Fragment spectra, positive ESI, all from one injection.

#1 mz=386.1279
- VS, > 50 %: 386.1279 [C18H20N5O3S+ (precursor)]
- S, 20–50 %: 95.0855 [C7H11+]	122.0271 [C3H8NO2S+]	229.1081 [C12H13N4O+]	231.1239 [C12H15N4O+]	367.2453
- M, 5–20 %: 81.0699 [C6H9+]	85.0284 [C4H5O2+]	109.1009 [C8H13+]	164.0376 [C5H10NO3S+]	205.1585	230.1162 [C12H14N4O+•]	368.2487	369.2422
- W, ≤ 5 %: 69.0701 [C5H9+]	92.0495 [C6H6N+]	93.0697 [C7H9+]	118.0316 [C4H8NOS+]	121.1010 [C9H13+]	123.1164 [C9H15+]	156.0108 [C6H6NO2S+]	171.1165 [C13H15+]	183.1742	287.1991	311.0786	311.1989	315.1963	333.2049
Interpretation: Likely formula C18H19N5O3S ([M+H]+, ion C18H20N5O3S+). Class: Benzene and substituted derivatives. This scan alone may not settle the call. Confidence 0.93. tR 307 s.
Structure candidates for C18H19N5O3S [M+H]+, most likely first: Nc1ccc(S(=O)(=O)Nc2nc3ccccc3nc2N2CCOCC2)cc1 (0.10) | something else (0.90)

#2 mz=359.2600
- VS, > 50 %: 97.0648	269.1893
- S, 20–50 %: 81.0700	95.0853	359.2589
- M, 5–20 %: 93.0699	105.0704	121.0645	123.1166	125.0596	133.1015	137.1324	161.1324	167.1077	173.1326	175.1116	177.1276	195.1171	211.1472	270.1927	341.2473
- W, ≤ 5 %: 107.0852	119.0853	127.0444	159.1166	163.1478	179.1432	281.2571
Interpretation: Low-mass fragments fit 173.1326 C13H17+, 161.1324 C12H17+, 137.1324 C10H17+, 133.1015 C10H13+, 125.0596 C7H9O2+, 123.1166 C9H15+, 121.0645 C8H9O+, 105.0704 C8H9+, 97.0648 C6H9O+, 95.0853 C7H11+, 93.0699 C7H9+, 81.0700 C6H9+. No confident formula. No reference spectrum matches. tR 309 s.

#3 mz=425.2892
- VS, > 50 %: 114.0661
- S, 20–50 %: 81.0701 [C6H9+]	99.0804 [C6H11O+]
- M, 5–20 %: 57.0338 [C3H5O+]	67.0545 [C5H7+]	69.0702 [C5H9+]	72.0811	85.0647 [C5H9O+]	93.0701 [C7H9+]	95.0853 [C7H11+]	103.0390 [C4H7O3+]	109.1012 [C8H13+]	111.1167 [C8H15+]	121.1010 [C9H13+]	123.1164 [C9H15+]	125.1317 [C9H17+]	133.0651 [C9H9O+]	133.1020 [C10H13+]	157.1241	159.1174 [C12H15+]	209.1014 [C8H17O6+]	227.1433 [C16H19O+]	233.1537 [C15H21O2+]	259.1703	265.2701
Interpretation: Ion formula probably C24H41O6+. Confidence 0.61. tR 309 s.

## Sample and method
Sample origin: Homo sapiens
MS platform: Q Exactive
Preparation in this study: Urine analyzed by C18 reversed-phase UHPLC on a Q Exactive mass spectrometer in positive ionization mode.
Clinical group: type 1 diabetes
Method: C18 RP-UHPLC positive mode, Q Exactive
Material: urine
Title: SEED Grants - - Urine
Repository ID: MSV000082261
